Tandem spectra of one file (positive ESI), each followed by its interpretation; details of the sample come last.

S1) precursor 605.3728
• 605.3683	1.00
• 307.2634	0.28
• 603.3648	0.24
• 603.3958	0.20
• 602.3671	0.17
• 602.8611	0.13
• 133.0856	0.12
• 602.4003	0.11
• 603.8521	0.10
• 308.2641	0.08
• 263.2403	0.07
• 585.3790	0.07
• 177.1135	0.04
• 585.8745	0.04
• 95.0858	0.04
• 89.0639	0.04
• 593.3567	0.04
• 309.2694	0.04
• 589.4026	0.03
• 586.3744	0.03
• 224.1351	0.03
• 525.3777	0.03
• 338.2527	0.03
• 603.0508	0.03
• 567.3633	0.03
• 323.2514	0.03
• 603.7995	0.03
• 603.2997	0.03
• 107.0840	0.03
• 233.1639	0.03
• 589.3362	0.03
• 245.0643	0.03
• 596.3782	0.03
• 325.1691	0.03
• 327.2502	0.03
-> By mass alone: 133.0856 C6H13O3+, 95.0858 C7H11+. Often a marker: 133.0856 (polyethylene glycol unit); isomers are possible. Observed at 347 s.

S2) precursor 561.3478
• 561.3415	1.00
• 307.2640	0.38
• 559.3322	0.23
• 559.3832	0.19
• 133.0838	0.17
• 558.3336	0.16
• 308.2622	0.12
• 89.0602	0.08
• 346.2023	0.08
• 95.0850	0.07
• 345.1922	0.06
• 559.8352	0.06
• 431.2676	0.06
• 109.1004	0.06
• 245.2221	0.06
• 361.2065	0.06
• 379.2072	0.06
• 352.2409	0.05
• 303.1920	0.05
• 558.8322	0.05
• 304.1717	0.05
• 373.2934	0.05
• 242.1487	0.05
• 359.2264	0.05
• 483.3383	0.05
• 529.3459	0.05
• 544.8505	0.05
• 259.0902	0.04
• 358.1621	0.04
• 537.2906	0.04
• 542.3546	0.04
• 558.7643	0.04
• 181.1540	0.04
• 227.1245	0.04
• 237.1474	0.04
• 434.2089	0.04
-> By mass alone: 109.1004 C8H13+, 95.0850 C7H11+, 89.0602 C4H9O2+. Often a marker: 89.0602 (polyethylene glycol unit); isomers are possible. Observed at 347 s.

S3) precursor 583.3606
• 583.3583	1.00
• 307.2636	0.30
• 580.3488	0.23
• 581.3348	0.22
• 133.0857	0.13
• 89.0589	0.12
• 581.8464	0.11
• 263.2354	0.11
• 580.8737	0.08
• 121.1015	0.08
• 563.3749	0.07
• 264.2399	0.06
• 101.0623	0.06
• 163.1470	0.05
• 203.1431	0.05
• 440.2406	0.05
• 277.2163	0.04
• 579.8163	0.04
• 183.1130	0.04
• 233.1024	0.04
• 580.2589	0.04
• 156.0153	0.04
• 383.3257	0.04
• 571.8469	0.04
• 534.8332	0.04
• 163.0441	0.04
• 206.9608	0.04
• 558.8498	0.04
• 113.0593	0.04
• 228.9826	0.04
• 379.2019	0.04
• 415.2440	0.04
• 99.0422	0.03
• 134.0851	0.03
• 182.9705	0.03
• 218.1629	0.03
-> Ion formula probably C33H52NaO7+. This scan alone may not settle the call. Observed at 347 s.

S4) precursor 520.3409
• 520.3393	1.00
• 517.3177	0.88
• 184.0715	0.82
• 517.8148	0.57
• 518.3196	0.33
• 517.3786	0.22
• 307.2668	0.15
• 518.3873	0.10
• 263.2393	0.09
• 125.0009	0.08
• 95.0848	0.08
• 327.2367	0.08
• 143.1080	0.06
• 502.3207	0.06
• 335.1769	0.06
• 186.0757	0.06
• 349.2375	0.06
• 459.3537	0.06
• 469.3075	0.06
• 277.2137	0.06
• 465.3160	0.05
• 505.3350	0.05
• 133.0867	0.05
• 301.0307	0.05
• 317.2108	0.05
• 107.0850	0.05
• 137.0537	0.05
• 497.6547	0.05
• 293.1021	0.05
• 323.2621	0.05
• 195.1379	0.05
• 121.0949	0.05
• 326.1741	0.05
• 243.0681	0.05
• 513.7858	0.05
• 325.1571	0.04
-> Ion formula probably C26H51NO7P+. Observed at 348 s.

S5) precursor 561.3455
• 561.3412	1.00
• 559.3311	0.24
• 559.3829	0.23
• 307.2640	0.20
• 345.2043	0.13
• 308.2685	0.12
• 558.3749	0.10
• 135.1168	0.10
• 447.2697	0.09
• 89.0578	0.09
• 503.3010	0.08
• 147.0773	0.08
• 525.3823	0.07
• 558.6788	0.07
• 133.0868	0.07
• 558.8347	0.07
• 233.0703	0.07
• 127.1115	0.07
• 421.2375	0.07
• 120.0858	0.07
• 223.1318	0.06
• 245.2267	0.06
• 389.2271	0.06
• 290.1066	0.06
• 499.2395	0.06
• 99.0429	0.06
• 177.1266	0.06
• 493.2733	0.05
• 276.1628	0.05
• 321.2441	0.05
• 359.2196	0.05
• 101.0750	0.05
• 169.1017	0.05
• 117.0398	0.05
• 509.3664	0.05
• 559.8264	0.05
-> By mass alone: 135.1168 C10H15+, 127.1115 C8H15O+. Observed at 349 s.

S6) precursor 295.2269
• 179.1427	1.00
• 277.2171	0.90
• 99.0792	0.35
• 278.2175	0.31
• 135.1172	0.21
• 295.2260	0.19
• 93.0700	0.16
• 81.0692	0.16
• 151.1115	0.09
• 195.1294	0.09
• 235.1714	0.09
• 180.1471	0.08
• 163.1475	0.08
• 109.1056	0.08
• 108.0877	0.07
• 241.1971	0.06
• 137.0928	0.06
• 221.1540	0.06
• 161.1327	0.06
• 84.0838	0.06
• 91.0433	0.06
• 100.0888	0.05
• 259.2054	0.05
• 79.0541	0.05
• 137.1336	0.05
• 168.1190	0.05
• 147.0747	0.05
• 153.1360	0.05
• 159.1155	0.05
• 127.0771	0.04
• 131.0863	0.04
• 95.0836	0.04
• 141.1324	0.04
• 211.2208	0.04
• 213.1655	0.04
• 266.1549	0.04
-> Composition C18H31O3+; not identified further. This scan alone may not settle the call. Observed at 351 s.

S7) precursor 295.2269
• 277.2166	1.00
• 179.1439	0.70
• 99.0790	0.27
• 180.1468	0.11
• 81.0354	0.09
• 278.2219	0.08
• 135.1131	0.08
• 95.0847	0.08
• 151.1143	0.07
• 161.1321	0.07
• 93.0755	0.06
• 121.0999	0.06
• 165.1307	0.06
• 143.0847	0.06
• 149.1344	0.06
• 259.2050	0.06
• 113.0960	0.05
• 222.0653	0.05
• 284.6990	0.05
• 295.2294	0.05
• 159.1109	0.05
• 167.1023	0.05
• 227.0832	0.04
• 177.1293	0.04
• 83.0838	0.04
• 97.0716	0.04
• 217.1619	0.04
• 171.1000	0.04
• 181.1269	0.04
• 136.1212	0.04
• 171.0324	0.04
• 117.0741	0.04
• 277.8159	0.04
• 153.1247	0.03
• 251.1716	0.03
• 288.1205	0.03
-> Composition C18H31O3+; not identified further. This scan alone may not settle the call. Observed at 352 s.

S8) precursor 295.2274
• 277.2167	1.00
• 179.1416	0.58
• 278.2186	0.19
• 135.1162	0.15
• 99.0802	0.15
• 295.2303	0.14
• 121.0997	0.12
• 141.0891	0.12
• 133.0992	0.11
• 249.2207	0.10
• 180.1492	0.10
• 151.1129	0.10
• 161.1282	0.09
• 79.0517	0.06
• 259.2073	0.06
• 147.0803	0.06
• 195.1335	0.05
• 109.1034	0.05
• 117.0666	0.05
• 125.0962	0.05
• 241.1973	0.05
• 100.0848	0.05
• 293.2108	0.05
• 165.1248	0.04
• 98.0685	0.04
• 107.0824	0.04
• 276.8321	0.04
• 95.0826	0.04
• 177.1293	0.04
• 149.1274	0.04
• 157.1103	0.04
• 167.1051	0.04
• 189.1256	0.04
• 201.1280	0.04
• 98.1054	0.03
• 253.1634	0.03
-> Tentatively the lipid FA 18:3;O (C18H30O3, [M+H]+). This scan alone may not settle the call. Confidence 0.54. Observed at 352 s.
Fragment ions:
99.0802 C6H11O+
125.0962 C8H13O+
135.1162 C10H15+
147.0803 C10H11O+
179.1416 C12H19O+
249.2207 C17H29O+
277.2167 C18H29O2+

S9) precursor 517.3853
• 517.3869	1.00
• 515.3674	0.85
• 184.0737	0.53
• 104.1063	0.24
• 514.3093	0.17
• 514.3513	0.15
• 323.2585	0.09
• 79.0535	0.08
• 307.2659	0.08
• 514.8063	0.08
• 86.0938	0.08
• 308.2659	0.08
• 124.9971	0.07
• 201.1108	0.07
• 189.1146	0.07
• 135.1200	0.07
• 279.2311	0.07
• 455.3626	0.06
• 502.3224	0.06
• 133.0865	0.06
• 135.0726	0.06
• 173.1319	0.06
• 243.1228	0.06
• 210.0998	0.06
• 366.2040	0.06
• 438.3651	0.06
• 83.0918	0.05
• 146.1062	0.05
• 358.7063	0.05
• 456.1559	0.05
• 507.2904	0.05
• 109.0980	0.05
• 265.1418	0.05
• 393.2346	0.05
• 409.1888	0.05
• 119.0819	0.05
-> By mass alone: 173.1319 C13H17+, 104.1063 C5H14NO+, 79.0535 C6H7+. Often a marker: 104.1063 (choline); isomers are possible. Observed at 353 s.

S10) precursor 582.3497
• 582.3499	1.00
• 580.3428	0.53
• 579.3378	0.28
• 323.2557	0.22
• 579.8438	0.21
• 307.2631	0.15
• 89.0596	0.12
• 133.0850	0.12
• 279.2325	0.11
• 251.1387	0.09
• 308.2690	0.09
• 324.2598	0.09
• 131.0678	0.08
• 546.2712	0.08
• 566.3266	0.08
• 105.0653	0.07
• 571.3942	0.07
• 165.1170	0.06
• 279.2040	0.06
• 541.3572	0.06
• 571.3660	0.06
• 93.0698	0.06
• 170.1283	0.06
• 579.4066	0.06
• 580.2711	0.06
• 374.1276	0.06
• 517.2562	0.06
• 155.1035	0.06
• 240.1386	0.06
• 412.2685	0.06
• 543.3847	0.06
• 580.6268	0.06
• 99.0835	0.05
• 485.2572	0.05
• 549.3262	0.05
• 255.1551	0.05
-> By mass alone: 170.1283 C8H16N3O+, 105.0653 C3H9N2O2+, 93.0698 C7H9+, 89.0596 C4H9O2+. Often a marker: 89.0596 (polyethylene glycol unit); isomers are possible. Observed at 353 s.

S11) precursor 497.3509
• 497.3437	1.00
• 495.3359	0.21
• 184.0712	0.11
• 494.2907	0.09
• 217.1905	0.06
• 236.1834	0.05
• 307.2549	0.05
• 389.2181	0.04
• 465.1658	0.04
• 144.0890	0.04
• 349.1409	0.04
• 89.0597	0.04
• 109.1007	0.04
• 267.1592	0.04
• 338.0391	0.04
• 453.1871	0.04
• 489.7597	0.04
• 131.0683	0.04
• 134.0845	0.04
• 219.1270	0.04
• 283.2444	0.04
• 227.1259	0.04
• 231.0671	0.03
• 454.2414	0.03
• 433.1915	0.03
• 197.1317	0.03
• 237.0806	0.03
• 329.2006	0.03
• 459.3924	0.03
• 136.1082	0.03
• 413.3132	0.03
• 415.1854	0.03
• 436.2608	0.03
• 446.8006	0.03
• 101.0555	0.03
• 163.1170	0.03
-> By mass alone: 109.1007 C8H13+, 89.0597 C4H9O2+. Often a marker: 89.0597 (polyethylene glycol unit); isomers are possible. Observed at 354 s.

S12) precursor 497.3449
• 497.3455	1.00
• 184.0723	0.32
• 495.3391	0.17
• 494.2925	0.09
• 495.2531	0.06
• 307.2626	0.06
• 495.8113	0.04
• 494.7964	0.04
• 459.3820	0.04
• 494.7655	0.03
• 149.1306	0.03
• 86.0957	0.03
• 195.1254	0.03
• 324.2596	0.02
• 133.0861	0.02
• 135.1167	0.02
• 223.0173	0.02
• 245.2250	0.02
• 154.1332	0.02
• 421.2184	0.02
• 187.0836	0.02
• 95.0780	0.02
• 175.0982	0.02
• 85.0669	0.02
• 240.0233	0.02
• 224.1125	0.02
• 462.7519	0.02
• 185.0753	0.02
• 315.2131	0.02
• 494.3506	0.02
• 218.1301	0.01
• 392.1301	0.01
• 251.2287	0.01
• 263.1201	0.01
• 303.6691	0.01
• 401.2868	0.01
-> By mass alone: 154.1332 C8H16N3+, 135.1167 C10H15+, 133.0861 C6H13O3+, 86.0957 C5H12N+. Observed at 354 s.

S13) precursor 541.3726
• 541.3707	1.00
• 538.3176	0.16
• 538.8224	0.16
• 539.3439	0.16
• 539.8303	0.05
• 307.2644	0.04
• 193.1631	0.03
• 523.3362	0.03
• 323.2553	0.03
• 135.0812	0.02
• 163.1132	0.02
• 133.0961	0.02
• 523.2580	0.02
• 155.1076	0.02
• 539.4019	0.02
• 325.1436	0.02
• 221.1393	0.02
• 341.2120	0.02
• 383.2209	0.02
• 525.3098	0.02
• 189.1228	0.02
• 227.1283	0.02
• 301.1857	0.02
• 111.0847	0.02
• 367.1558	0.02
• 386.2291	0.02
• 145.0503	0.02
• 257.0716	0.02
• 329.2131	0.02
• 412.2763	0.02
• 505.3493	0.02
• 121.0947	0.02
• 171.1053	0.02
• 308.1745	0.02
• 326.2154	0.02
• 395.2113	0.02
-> Neutral losses: 2 H2O to 505.3493. By mass alone: 145.0503 C7H5N4+, 133.0961 C5H13N2O2+. Observed at 354 s.

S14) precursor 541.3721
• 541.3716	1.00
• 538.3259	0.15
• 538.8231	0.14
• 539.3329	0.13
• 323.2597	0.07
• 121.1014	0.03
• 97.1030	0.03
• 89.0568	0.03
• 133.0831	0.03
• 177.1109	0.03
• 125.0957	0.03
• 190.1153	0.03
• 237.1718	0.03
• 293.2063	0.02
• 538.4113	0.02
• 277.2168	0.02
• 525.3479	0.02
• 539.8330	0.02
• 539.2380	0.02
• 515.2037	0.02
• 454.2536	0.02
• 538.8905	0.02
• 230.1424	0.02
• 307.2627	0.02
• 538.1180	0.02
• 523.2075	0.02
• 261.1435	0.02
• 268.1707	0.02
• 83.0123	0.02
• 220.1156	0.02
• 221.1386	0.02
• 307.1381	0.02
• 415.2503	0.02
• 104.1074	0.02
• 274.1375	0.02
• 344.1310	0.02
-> By mass alone: 125.0957 C8H13O+, 121.1014 C9H13+, 104.1074 C5H14NO+, 83.0123 C4H3O2+. Observed at 355 s.

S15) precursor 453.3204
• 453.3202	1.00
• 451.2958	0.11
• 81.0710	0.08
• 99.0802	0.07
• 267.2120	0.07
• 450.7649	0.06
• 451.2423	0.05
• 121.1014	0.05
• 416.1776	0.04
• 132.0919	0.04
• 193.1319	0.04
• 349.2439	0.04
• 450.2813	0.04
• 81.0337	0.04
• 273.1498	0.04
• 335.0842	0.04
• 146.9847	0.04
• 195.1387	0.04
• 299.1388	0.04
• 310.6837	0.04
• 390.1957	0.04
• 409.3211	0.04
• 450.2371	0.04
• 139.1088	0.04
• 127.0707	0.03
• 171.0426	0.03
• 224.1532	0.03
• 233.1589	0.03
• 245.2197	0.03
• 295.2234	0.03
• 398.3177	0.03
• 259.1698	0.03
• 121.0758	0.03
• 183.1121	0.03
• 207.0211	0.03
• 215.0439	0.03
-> Ion formula probably C24H46NaO6+. This scan alone may not settle the call. Observed at 357 s.

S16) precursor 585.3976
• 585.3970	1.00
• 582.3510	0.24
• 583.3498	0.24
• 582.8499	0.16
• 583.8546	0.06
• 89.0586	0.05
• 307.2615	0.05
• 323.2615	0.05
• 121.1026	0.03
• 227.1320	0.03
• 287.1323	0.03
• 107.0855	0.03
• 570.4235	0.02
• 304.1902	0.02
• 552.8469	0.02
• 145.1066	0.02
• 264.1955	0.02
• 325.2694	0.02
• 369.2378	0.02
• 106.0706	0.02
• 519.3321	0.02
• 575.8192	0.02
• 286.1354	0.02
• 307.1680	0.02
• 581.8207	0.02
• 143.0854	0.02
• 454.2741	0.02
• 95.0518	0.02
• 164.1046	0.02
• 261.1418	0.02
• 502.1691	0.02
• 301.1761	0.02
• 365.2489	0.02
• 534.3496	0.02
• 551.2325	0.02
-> By mass alone: 143.0854 C11H11+, 107.0855 C8H11+. Observed at 358 s.
